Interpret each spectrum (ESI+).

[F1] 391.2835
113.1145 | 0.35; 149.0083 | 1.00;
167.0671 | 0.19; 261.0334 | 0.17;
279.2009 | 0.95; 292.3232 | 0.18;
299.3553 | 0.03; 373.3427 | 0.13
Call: Ion formula probably C24H39O4+. A better scan would help confirm this. Some main peaks are unassigned, so the spectrum may be mixed. RT 63.7 min.

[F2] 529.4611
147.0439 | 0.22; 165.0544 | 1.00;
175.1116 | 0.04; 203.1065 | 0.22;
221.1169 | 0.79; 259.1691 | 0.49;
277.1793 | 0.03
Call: Tentatively CCCCCCCCCCCCCCCCCCOC(=O)C=Cc1cc(C(C)(C)C)c(O)c(C(C)(C)C)c1 or a related isomer (C35H60O3, [M+H]+). Likely class: Fatty Acyls. Confidence 0.70. RT 63.7 min.
Candidates for C35H60O3 [M+H]+, with the chance of each: CCCCCCCCCCCCCCCCCCOC(=O)C=Cc1cc(C(C)(C)C)c(O)c(C(C)(C)C)c1 70%; other 30%

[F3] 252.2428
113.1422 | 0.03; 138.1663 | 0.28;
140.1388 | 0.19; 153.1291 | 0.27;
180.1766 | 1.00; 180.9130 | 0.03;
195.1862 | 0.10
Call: Ion formula probably C15H30N3+. A better scan would help confirm this. Some main peaks are unassigned, so the spectrum may be mixed. RT 63.8 min.

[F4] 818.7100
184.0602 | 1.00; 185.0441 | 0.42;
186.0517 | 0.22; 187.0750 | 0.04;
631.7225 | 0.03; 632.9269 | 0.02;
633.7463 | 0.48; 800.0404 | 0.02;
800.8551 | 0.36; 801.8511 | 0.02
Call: Ion formula probably C46H97N3O6P+. A better scan would help confirm this. RT 63.8 min.

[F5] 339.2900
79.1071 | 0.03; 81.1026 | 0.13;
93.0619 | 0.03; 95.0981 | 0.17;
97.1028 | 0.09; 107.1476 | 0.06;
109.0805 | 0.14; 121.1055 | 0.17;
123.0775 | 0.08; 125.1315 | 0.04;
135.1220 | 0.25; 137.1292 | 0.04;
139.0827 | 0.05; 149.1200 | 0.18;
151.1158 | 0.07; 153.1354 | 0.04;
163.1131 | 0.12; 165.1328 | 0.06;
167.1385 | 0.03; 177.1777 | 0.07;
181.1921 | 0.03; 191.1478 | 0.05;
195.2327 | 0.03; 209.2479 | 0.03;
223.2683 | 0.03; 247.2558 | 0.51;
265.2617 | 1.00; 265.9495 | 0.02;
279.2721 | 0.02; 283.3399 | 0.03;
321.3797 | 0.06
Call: Ion formula C21H39O3+; adduct and structure open. A better scan would help confirm this. Some main peaks are unassigned, so the spectrum may be mixed. RT 63.8 min.

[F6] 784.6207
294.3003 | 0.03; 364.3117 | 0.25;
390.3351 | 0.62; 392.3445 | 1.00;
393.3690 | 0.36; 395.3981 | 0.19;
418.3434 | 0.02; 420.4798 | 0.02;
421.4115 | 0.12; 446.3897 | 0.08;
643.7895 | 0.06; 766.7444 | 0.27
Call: Tentatively the lipid PE 40:1 (C45H88NO8P, [M+H-H2O]+). Confidence 0.51. RT 63.9 min.

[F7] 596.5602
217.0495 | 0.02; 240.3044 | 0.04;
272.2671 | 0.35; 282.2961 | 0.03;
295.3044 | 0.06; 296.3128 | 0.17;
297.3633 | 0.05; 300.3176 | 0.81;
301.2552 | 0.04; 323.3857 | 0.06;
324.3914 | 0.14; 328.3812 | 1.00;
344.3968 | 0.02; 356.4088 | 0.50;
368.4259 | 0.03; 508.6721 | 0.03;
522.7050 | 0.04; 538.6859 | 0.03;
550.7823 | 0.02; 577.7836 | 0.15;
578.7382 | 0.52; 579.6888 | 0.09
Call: Ion formula probably C37H74NO4+. RT 63.9 min.

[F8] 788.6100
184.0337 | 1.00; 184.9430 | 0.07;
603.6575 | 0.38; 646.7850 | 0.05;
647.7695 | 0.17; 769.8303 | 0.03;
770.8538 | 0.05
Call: Ion formula probably C44H87NO8P+. A better scan would help confirm this. RT 63.9 min.

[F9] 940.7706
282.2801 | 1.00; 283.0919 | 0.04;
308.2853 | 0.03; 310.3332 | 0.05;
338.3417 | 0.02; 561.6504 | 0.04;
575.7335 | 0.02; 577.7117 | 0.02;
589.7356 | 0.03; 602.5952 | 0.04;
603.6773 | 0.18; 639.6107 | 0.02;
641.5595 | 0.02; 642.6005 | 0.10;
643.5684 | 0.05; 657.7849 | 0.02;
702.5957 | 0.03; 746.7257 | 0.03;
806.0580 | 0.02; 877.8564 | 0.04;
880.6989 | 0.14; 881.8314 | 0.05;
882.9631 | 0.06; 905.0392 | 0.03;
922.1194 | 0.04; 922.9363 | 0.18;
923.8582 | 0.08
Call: Ion formula probably C55H107NO8P+. Confidence 0.84. RT 64.0 min.
Candidates for C55H106NO8P [M+H]+, with the chance of each: CCCCCCCCC=CCCCCCCCCCCC=COCC(COP(=O)(O)OCCNC(=O)CCCCCCCCCCCCCCC)OC(=O)CCCCCCCCCCC 10%; CCCCCC=CCC=CCCCCCCCCOCC(COP(=O)(O)OCCNC(=O)CCCCCCCCCCCCCCC)OC(=O)CCCCCCCCCCCCCCC 5%; other 85%

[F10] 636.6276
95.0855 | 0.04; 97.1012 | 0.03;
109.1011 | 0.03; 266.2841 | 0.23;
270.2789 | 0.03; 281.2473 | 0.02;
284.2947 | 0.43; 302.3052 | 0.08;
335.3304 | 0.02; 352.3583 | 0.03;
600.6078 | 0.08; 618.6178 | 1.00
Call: Neutral losses: H2O to 618.6178. Tentatively the lipid Cer 41:1;O2 (C41H81NO3, [M+H]+). Confidence 0.55. RT 64.0 min.

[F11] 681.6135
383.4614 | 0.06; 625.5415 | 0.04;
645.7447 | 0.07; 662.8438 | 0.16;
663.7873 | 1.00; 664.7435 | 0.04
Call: Ion formula C41H81N2O5+; adduct and structure open. This ion alone may not settle the call. Some main peaks are unassigned, so the spectrum may be mixed. RT 64.0 min.

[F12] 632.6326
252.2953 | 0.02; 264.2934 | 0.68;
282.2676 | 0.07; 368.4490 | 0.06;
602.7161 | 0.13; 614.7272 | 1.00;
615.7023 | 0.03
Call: Ion formula C42H82NO2+; adduct and structure open. A better scan would help confirm this. Some main peaks are unassigned, so the spectrum may be mixed. RT 64.0 min.

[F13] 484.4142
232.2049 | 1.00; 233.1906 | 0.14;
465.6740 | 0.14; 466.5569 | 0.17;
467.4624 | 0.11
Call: Ion formula probably C32H54NO2+. Confidence 0.82. RT 64.0 min.

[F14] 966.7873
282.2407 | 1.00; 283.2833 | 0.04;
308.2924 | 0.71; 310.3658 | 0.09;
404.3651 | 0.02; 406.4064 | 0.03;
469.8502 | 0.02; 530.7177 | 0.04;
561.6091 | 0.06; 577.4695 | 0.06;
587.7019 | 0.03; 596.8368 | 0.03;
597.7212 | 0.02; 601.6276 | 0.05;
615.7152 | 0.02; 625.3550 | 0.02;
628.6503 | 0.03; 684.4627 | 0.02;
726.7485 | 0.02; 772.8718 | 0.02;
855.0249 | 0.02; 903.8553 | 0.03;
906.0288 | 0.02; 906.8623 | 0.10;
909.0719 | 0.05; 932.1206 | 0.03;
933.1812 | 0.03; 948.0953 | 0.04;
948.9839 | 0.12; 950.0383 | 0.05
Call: Ion formula probably C57H109NO8P+. Confidence 0.59. RT 64.0 min.
Candidates for C57H108NO8P [M+H]+, with the chance of each: CCCCCCC=CCCCCCCCCCC(=O)NCCOP(=O)(O)OCC(COC=CCCCCCCCCCCC=CCCCCCCCC)OC(=O)CCCCCCCCCCC 10%; CCCCCC=CCC=CCCCCCCCCOCC(COP(=O)(O)OCCNC(=O)CCCCCCCC=CCCCCCCCC)OC(=O)CCCCCCCCCCCCCCC 4%; CCCCCC=CCC=CCCCCCCCCOCC(COP(=O)(O)OCCNC(=O)CCCCCCCCCC=CCCCCCC)OC(=O)CCCCCCCCCCCCCCC 3%; other 83%

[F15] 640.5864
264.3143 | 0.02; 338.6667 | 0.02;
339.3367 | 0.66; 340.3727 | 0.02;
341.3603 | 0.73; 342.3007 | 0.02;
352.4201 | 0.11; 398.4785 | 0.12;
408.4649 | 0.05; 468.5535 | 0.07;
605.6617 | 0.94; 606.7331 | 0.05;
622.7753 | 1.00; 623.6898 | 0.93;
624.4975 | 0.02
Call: Ion formula probably C39H78NO5+. Some main peaks are unassigned, so the spectrum may be mixed. RT 64.1 min.

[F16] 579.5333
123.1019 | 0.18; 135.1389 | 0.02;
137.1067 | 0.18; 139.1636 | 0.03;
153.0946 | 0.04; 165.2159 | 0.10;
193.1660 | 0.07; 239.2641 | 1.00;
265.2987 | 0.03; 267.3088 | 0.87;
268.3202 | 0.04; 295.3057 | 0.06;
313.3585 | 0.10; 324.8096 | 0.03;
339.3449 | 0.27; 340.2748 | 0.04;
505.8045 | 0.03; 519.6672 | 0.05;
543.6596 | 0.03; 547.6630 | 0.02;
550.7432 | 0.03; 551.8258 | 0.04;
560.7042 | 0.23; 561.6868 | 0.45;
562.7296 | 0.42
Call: Ion formula C37H71O4+; adduct and structure open. A better scan would help confirm this. RT 64.1 min.

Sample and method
Organism or sample type: Homo sapiens
Acquired on: LTQ Orbitrap Velos
Preparation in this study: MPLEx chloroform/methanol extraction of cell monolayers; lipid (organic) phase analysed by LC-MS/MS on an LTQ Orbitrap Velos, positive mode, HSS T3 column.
Material: primary human airway epithelial cells
Treatment: icMERS-CoV infection
Method: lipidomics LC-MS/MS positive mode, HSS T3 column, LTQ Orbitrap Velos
Time: 0 h
Title: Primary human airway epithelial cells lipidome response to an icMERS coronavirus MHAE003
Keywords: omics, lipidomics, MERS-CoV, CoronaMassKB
